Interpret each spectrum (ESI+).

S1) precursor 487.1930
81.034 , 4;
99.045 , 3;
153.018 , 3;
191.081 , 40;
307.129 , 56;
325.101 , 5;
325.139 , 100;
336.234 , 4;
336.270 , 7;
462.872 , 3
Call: Ion C21H31N2O11+, likely [M+H]+ of C21H30N2O11; structure open. RT = 3.8 min.
Fragment ions: 325.139: C15H21N2O6+ | 307.129: C15H19N2O5+ | 191.081: C10H11N2O2+

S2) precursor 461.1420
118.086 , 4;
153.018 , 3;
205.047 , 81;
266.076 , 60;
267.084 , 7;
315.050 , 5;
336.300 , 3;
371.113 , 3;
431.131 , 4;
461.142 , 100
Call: Ion C21H26NaO10+, likely [M+Na]+ of C21H26O10; structure open. RT = 4.1 min.
Chance of each structure for C21H26O10 [M+Na]+: COc1cc(C(=O)C(CO)Oc2c(OC)cc(C(O)C(O)CO)cc2OC)ccc1O (in silico) (0.23) | something else (0.77)
Fragment ions: 461.142: C21H26NaO10+ (precursor) | 431.131: C20H24NaO9+ (loss of CH2O) | 315.050: C14H12NaO7+ | 267.084: C11H16NaO6+ | 266.076: C11H15NaO6+• | 205.047: C9H10NaO4+ | 153.018: C7H5O4+

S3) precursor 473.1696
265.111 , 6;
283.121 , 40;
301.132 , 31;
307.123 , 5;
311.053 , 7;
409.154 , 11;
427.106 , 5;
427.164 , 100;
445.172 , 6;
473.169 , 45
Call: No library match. Candidate ion formulas, none certain: C19H29N4O8S+, score 0.12. Neutral losses: CH2O2 to 427.164, CH2O2 + H2O to 409.154. RT = 4.0 min

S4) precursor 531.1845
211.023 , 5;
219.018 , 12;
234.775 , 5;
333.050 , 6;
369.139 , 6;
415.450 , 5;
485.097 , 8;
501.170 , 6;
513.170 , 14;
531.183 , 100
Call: The ion is C25H32NaO11+. This scan alone may not settle the call. RT = 4.0 min

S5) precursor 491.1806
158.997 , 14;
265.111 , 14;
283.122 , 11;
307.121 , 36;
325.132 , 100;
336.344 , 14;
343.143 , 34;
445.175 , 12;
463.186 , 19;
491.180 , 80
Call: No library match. Candidate ion formulas, none certain: C19H31N4O9S+, score 0.18. Neutral losses: CO to 463.186, CH2O2 to 445.175. RT = 3.2 min

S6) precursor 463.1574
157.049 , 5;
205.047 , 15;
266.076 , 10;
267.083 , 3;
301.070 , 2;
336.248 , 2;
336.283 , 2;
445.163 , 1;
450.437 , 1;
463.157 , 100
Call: [M+Na]+ of C21H28O10; best candidate, uncertain: COc1cc(C(O)C(CO)Oc2c(OC)cc(C(O)C(O)CO)cc2OC)ccc1O. This scan alone may not settle the call. RT = 3.8 min.
Chance of each structure for C21H28O10 [M+Na]+: COc1cc(C(O)C(CO)Oc2c(OC)cc(C(O)C(O)CO)cc2OC)ccc1O (0.55) | something else (0.45)
Fragment ions: 463.157: C21H28NaO10+ (precursor) | 301.070: C14H14NaO6+ | 266.076: C11H15NaO6+• | 205.047: C9H10NaO4+ | 157.049: C7H9O4+

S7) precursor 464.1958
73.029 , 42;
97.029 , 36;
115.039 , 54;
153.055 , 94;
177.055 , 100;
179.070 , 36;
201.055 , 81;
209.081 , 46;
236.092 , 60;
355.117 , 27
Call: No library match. Candidate ion formulas, none certain: C20H36NO7P2+, score 0.20. Low-mass fragments fit 115.039 C5H7O3+, 97.029 C5H5O2+, 73.029 C3H5O2+. RT = 4.0 min

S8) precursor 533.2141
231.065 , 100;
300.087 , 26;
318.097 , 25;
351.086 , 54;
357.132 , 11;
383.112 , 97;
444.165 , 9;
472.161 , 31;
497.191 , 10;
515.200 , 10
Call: Best ion formula, uncertain: C26H33N2O10+. This scan alone may not settle the call. RT = 3.9 min.
Fragment ions: 497.191: C26H29N2O8+ (loss of 2 H2O) | 472.161: C24H26NO9+ (loss of C2H7NO) | 444.165: C23H26NO8+ (loss of C3H7NO2) | 383.112: C21H19O7+ | 318.097: C16H16NO6+ | 300.087: C16H14NO5+ | 231.065: C13H11O4+

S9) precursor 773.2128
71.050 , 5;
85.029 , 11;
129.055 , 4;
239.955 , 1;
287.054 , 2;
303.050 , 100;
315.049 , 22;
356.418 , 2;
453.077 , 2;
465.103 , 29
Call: Ion C33H41O21+, likely [M+H]+ of C33H40O21; structure open. Likely class: Flavonoids. RT = 1.9 min.
Chance of each structure for C33H40O21 [M+H]+: CC1OC(OC2C(Oc3c(-c4ccc(O)c(O)c4)oc4cc(OC5OC(CO)C(O)C(O)C5O)cc(O)c4c3=O)OC(CO)C(O)C2O)C(O)C(O)C1O (0.08) | CC1OC(OCC2OC(Oc3c(-c4ccc(O)cc4)oc4cc(O)c(OC5OC(CO)C(O)C(O)C5O)c(O)c4c3=O)C(O)C(O)C2O)C(O)C(O)C1O (0.04) | CC1OC(OCC2OC(Oc3cc(O)c4c(=O)c(OC5OC(CO)C(O)C(O)C5O)c(-c5ccc(O)c(O)c5)oc4c3)C(O)C(O)C2O)C(O)C(O)C1O (0.03) | something else (0.85)
Fragment ions: 465.103: C21H21O12+ | 315.049: C16H11O7+ | 303.050: C15H11O7+ | 129.055: C6H9O3+ | 85.029: C4H5O2+ | 71.050: C4H7O+

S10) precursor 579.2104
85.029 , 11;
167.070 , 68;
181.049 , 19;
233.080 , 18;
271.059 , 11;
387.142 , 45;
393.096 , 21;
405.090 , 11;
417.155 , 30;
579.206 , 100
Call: The ion is C28H35O13+. Likely class: Lignan glycosides. This scan alone may not settle the call. RT = 4.2 min.
Chance of each structure for C28H36O14 [M+H-H2O]+: COc1cc(C2OCC3(OC4OC(CO)C(O)C(O)C4O)C(c4cc(OC)c(O)c(OC)c4)OCC23)cc(OC)c1O (0.13) | something else (0.87)
Fragment ions: 579.206: C28H35O13+ (precursor) | 417.155: C22H25O8+ | 181.049: C9H9O4+ | 167.070: C9H11O3+ | 85.029: C4H5O2+

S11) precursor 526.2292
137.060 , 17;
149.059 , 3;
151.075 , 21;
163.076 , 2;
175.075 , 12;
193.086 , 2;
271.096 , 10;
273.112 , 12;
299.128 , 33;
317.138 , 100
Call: [M+NH4]+ of C25H32O11; a weak lead is 4,7'-Epoxy-3'-methoxy-4',5,9,9'-lignanetetrol 9'-glucoside, COc1cc(C2Oc3c(O)cc(CCCO)cc3C2COC2OC(CO)C(O)C(O)C2O)ccc1O or something close to it. Likely class: 2-arylbenzofuran flavonoids. RT = 4.0 min.
Chance of each structure for C25H32O11 [M+NH4]+: 4,7'-Epoxy-3'-methoxy-4',5,9,9'-lignanetetrol 9'-glucoside, COc1cc(C2Oc3c(O)cc(CCCO)cc3C2COC2OC(CO)C(O)C(O)C2O)ccc1O (0.28) | Massonianoside D, COc1cc(C2Oc3c(O)cc(CCCO)cc3C2CO)ccc1OC1OC(CO)C(O)C(O)C1O (0.04) | something else (0.68)
Fragment ions: 317.138: C18H21O5+ | 299.128: C18H19O4+ | 273.112: C16H17O4+ | 271.096: C16H15O4+ | 175.075: C11H11O2+ | 151.075: C9H11O2+ | 137.060: C8H9O2+

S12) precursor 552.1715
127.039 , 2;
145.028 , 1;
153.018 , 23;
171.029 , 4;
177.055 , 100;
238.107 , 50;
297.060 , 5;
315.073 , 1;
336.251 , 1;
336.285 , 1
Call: Best ion formula, uncertain: C25H30NO13+. RT = 3.8 min.
Fragment ions: 297.060: C13H13O8+ | 238.107: C12H16NO4+ | 177.055: C10H9O3+ | 153.018: C7H5O4+

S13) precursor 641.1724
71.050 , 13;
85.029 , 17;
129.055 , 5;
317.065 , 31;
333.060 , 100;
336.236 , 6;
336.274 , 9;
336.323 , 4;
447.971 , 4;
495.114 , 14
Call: Likely RH-Mpap, COc1cc(O)c2c(=O)c(OC3OC(CO)C(O)C(O)C3OC3OC(CO)C(O)C(O)C3O)c(-c3ccc(O)c(O)c3)oc2c1 or a close isomer (C28H32O17, [M+H]+). Likely class: Flavonoids. RT = 3.7 min.
Fragment ions: 495.114: C22H23O13+ | 333.060: C16H13O8+ | 317.065: C16H13O7+ | 129.055: C6H9O3+ | 85.029: C4H5O2+ | 71.050: C4H7O+

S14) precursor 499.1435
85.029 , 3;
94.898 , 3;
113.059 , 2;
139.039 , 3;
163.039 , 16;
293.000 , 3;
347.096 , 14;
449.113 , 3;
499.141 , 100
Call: Best ion formula, uncertain: C20H28NaO13+. This scan alone may not settle the call. RT = 3.7 min.
Fragment ions: 499.141: C20H28NaO13+ (precursor) | 347.096: C12H20NaO10+ | 163.039: C9H7O3+ | 139.039: C7H7O3+ | 113.059: C6H9O2+ | 85.029: C4H5O2+

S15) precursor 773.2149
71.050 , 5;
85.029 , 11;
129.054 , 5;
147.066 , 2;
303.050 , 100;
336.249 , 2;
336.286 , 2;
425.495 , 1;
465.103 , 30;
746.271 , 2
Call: Ion C33H41O21+, likely [M+H]+ of C33H40O21; structure open. Likely class: Flavonoids. RT = 3.5 min.
Chance of each structure for C33H40O21 [M+H]+: CC1OC(OC2C(Oc3c(-c4ccc(O)c(O)c4)oc4cc(OC5OC(CO)C(O)C(O)C5O)cc(O)c4c3=O)OC(CO)C(O)C2O)C(O)C(O)C1O (0.08) | CC1OC(OCC2OC(Oc3c(-c4ccc(O)cc4)oc4cc(O)c(OC5OC(CO)C(O)C(O)C5O)c(O)c4c3=O)C(O)C(O)C2O)C(O)C(O)C1O (0.04) | CC1OC(OCC2OC(Oc3cc(O)c4c(=O)c(OC5OC(CO)C(O)C(O)C5O)c(-c5ccc(O)c(O)c5)oc4c3)C(O)C(O)C2O)C(O)C(O)C1O (0.03) | something else (0.85)
Fragment ions: 465.103: C21H21O12+ | 303.050: C15H11O7+ | 129.054: C6H9O3+ | 85.029: C4H5O2+ | 71.050: C4H7O+

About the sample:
Organism: Pithecellobium unguis-cati
MS platform: Orbitrap Fusion
Study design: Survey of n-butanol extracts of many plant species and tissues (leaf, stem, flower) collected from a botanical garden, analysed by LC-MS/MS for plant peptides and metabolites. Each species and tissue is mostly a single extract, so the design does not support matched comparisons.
Setting: botanical garden, adult live plants
Study: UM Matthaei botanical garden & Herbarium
